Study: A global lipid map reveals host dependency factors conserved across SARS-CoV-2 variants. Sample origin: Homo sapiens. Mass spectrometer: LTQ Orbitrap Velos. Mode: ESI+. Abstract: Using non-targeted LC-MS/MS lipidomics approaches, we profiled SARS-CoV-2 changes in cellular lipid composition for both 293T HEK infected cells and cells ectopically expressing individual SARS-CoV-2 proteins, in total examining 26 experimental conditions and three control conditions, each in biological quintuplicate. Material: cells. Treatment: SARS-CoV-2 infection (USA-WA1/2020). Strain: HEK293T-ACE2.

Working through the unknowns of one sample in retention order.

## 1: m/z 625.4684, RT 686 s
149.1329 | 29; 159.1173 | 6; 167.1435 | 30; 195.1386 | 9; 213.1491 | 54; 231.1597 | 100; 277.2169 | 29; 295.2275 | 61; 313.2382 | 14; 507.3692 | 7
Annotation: Best ion formula, uncertain: C36H65O8+. Estimated probability 0.70.
Peak formulas, by exact mass: m/z 507.3692 C30H51O6+; m/z 313.2382 C18H33O4+; m/z 295.2275 C18H31O3+; m/z 277.2169 C18H29O2+; m/z 231.1597 C12H23O4+; m/z 213.1491 C12H21O3+; m/z 195.1386 C12H19O2+; m/z 167.1435 C11H19O+; m/z 159.1173 C12H15+; m/z 149.1329 C11H17+

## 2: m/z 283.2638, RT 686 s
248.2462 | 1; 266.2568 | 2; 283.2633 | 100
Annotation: Best ion formula, uncertain: C18H35O2+. A better scan would help confirm this.

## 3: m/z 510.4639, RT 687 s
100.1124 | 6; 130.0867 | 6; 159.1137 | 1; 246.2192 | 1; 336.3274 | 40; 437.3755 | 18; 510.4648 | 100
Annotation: Ranked ion formulas (unconfirmed): C30H60N3O3+, score 0.80. Top candidate: [M+H]+ of C30H59N3O3. Under C30H60N3O3+: fragment formulas: 437.3755 C26H49N2O3+, 336.3274 C22H42NO+, 130.0867 C6H12NO2+, 100.1124 C6H14N+. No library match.

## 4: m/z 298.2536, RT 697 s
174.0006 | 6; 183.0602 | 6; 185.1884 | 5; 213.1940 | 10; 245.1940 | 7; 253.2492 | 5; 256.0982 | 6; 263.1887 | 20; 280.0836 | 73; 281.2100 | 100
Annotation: Best ion formula, uncertain: C21H32N+. A better scan would help confirm this. Much of the strong signal is not assigned to this ion.

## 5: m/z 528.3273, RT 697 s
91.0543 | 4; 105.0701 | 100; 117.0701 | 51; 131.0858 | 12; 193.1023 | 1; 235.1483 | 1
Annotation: Ranked ion formulas (unconfirmed): C38H42NO+, score 0.58. Top candidate: [M+H]+ of C38H41NO. Under C38H42NO+: peaks explained: 131.0858 C10H11+, 117.0701 C9H9+, 105.0701 C8H9+. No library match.

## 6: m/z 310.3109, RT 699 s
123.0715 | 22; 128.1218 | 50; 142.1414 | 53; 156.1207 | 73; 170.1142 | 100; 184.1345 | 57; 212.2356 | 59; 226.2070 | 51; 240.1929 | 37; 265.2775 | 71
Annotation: Best ion formula, uncertain: C20H40NO+. Much of the strong signal is not assigned to this ion.

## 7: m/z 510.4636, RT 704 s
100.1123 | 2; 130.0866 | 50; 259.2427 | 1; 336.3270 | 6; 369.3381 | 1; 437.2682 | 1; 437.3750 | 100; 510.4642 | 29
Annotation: Ranked ion formulas (unconfirmed): C30H60N3O3+, score 0.78. Top candidate: [M+H]+ of C30H59N3O3. Under C30H60N3O3+: fragments: 437.3750 C26H49N2O3+, 336.3270 C22H42NO+, 130.0866 C6H12NO2+. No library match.

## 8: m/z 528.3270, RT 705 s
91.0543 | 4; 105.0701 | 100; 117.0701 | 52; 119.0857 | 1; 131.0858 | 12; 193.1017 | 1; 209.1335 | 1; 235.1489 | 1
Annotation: Ranked ion formulas (unconfirmed): C38H42NO+, score 0.70. Top candidate: [M+H]+ of C38H41NO. Under C38H42NO+: main product ions: 131.0858 C10H11+, 117.0701 C9H9+, 105.0701 C8H9+. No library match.

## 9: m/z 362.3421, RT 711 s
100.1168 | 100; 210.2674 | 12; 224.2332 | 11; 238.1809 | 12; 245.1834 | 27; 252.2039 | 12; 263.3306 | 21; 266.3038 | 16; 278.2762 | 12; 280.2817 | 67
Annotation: Best ion formula, uncertain: C24H44NO+. Much of the strong signal is not assigned to this ion.

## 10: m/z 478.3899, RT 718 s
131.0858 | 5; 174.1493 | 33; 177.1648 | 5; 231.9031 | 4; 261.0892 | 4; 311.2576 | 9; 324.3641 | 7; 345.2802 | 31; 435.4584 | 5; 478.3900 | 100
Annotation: Best ion formula, uncertain: C29H52NO4+. Estimated probability 0.75.
Peak formulas, by exact mass: m/z 478.3900 C29H52NO4+ (precursor); m/z 345.2802 C23H37O2+; m/z 324.3641 C22H46N+; m/z 311.2576 C19H35O3+; m/z 177.1648 C13H21+; m/z 174.1493 C9H20NO2+; m/z 131.0858 C10H11+

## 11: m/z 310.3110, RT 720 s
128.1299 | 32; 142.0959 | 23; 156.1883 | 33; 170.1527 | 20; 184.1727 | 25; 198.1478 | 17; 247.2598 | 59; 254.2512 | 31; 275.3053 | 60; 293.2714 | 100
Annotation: Best ion formula, uncertain: C20H40NO+. Much of the strong signal is not assigned to this ion.

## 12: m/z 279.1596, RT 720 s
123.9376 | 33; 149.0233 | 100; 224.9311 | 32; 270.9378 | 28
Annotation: Likely formula C16H22O4 ([M+H]+, ion C16H23O4+). Estimated probability 0.77.
Peak formulas, by exact mass: m/z 149.0233 C8H5O3+
Possible structures for C16H22O4 [M+H]+ (probability): Dibutyl phthalate, CCCCOC(=O)c1ccccc1C(=O)OCCCC (27%); Octyl hydrogen phthalate, CCCCCCCCOC(=O)c1ccccc1C(=O)O (5%); Diisobutyl phthalate, CC(C)COC(=O)c1ccccc1C(=O)OCC(C)C (4%); none of these (64%)

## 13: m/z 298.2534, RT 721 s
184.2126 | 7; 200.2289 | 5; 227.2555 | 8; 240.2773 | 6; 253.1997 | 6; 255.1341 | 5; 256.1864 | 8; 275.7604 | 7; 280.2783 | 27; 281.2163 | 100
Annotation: Best ion formula, uncertain: C21H32N+. A better scan would help confirm this.

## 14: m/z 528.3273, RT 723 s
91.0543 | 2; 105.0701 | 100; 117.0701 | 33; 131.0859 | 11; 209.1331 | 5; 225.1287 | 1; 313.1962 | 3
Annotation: Ranked ion formulas (unconfirmed): C38H42NO+, score 0.58; C28H51NO4PS+, score 0.11. Top candidate: [M+H]+ of C38H41NO. Under C38H42NO+: fragment formulas: 209.1331 C16H17+, 131.0859 C10H11+, 117.0701 C9H9+, 105.0701 C8H9+. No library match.

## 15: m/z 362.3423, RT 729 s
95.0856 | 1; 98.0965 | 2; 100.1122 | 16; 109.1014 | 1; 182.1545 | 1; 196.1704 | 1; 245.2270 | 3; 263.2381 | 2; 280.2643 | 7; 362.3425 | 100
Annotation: Tentatively the lipid FA 18:2 amide of cyclohexylamine (C24H43NO, [M+H]+). Estimated probability 0.67.
Peak formulas, by exact mass: m/z 362.3425 C24H44NO+ (precursor); m/z 280.2643 C18H34NO+ (loss of C6H10); m/z 263.2381 C18H31O+ (loss of C6H13N); m/z 245.2270 C18H29+; m/z 196.1704 C12H22NO+; m/z 182.1545 C11H20NO+; m/z 109.1014 C8H13+; m/z 100.1122 C6H14N+; m/z 98.0965 C6H12N+; m/z 95.0856 C7H11+

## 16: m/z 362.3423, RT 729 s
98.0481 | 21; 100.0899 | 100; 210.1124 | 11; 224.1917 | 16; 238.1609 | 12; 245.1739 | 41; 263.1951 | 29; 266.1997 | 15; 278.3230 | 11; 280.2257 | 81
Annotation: Ion formula C24H44NO+; adduct and structure open. A better scan would help confirm this. Much of the strong signal is not assigned to this ion.

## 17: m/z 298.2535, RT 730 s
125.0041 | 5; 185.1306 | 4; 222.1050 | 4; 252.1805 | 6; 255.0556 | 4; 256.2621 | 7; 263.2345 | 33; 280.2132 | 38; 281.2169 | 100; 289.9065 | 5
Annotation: Best ion formula, uncertain: C21H32N+. A better scan would help confirm this. Much of the strong signal is not assigned to this ion.

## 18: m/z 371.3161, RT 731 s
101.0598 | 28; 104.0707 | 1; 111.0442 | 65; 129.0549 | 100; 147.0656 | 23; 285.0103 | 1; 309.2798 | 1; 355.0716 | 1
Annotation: Likely Di(2-ethylhexyl) adipate, CCCCC(CC)COC(=O)CCCCC(=O)OCC(CC)CCCC (C22H42O4, [M+H]+). Likely class: Fatty Acyls. Estimated probability 0.76.
Peak formulas, by exact mass: m/z 147.0656 C6H11O4+; m/z 129.0549 C6H9O3+; m/z 111.0442 C6H7O2+; m/z 101.0598 C5H9O2+
Possible structures for C22H42O4 [M+H]+ (probability): Di(2-ethylhexyl) adipate, CCCCC(CC)COC(=O)CCCCC(=O)OCC(CC)CCCC (76%); Dioctyl adipate, CCCCCCCCOC(=O)CCCCC(=O)OCCCCCCCC (7%); none of these (17%)

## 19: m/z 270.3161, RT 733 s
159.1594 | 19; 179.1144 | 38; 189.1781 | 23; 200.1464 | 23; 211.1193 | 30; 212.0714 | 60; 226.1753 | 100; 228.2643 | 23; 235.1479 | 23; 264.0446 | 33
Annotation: Best ion formula, uncertain: C18H40N+. Much of the strong signal is not assigned to this ion.

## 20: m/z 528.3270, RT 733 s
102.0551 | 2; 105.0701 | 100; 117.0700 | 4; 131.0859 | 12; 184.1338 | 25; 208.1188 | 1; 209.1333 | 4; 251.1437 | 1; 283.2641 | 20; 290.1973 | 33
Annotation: Low-mass fragments fit 131.0859 C10H11+, 105.0701 C8H9+. Ranked ion formulas (unconfirmed): C26H46N3O8+, score 0.09. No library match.

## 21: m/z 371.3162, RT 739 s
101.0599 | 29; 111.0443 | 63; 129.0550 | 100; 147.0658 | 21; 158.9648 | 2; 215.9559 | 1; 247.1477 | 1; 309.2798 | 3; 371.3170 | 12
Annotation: Likely Di(2-ethylhexyl) adipate, CCCCC(CC)COC(=O)CCCCC(=O)OCC(CC)CCCC (C22H42O4, [M+H]+). Estimated probability 0.76.
Peak formulas, by exact mass: m/z 371.3170 C22H43O4+ (precursor); m/z 147.0658 C6H11O4+; m/z 129.0550 C6H9O3+; m/z 111.0443 C6H7O2+; m/z 101.0599 C5H9O2+
Possible structures for C22H42O4 [M+H]+ (probability): Di(2-ethylhexyl) adipate, CCCCC(CC)COC(=O)CCCCC(=O)OCC(CC)CCCC (76%); Dioctyl adipate, CCCCCCCCOC(=O)CCCCC(=O)OCCCCCCCC (7%); none of these (17%)

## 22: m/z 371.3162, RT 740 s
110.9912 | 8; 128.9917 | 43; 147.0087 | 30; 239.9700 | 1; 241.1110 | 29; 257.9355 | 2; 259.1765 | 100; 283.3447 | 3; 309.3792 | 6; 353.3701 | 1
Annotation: Ion formula C22H43O4+; adduct and structure open. A better scan would help confirm this. Much of the strong signal is not assigned to this ion.

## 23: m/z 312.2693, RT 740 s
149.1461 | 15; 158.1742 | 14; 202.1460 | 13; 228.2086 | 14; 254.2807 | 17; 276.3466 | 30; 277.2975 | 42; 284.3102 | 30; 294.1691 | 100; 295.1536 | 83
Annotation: Best ion formula, uncertain: C22H34N+. Possibly formed in the source. Much of the strong signal is not assigned to this ion.

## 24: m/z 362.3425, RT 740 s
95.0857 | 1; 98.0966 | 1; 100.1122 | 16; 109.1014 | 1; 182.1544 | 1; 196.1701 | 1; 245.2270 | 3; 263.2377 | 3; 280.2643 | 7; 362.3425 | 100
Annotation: Tentatively the lipid FA 18:2 amide of cyclohexylamine (C24H43NO, [M+H]+). Estimated probability 0.67.
Peak formulas, by exact mass: m/z 362.3425 C24H44NO+ (precursor); m/z 280.2643 C18H34NO+ (loss of C6H10); m/z 263.2377 C18H31O+ (loss of C6H13N); m/z 245.2270 C18H29+; m/z 196.1701 C12H22NO+; m/z 182.1544 C11H20NO+; m/z 109.1014 C8H13+; m/z 100.1122 C6H14N+; m/z 98.0966 C6H12N+; m/z 95.0857 C7H11+

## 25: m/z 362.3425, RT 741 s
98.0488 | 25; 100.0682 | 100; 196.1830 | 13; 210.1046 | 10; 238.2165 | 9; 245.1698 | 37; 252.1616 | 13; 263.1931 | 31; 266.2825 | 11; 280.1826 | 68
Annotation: Best ion formula, uncertain: C24H44NO+. Much of the strong signal is not assigned to this ion.

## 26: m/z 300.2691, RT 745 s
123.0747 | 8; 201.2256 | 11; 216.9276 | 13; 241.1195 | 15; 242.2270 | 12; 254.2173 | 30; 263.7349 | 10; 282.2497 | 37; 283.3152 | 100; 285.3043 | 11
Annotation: Best ion formula, uncertain: C21H34N+. A better scan would help confirm this. Much of the strong signal is not assigned to this ion.

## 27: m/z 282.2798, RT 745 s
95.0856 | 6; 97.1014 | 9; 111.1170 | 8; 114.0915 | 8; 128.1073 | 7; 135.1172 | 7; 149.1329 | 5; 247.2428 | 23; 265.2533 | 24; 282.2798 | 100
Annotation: Tentatively the lipid FA 18:1 amide (C18H35NO, [M+H]+). Estimated probability 0.61.
Peak formulas, by exact mass: m/z 282.2798 C18H36NO+ (precursor); m/z 265.2533 C18H33O+ (loss of NH3); m/z 247.2428 C18H31+ (loss of H2O + NH3); m/z 149.1329 C11H17+; m/z 135.1172 C10H15+; m/z 128.1073 C7H14NO+; m/z 114.0915 C6H12NO+; m/z 111.1170 C8H15+; m/z 97.1014 C7H13+; m/z 95.0856 C7H11+

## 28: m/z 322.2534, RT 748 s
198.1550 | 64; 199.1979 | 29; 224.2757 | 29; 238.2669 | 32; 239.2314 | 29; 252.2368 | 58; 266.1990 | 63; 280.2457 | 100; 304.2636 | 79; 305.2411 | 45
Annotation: Ion formula C23H32N+; adduct and structure open. A better scan would help confirm this. Much of the strong signal is not assigned to this ion.

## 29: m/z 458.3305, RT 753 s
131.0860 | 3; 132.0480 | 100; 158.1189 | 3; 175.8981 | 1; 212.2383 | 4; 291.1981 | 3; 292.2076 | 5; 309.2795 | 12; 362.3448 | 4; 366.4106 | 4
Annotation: Ranked ion formulas (unconfirmed): C25H48NO4S+, score 0.78. Top candidate: [M+H]+ of C25H47NO4S. Under C25H48NO4S+: fragments: 309.2795 C20H37O2+, 212.2383 C14H30N+, 132.0480 C5H10NOS+. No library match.

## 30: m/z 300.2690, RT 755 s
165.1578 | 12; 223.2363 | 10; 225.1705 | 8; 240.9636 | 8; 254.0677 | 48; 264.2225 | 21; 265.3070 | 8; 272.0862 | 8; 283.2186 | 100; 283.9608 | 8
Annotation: Best ion formula, uncertain: C21H34N+. A better scan would help confirm this. Much of the strong signal is not assigned to this ion.
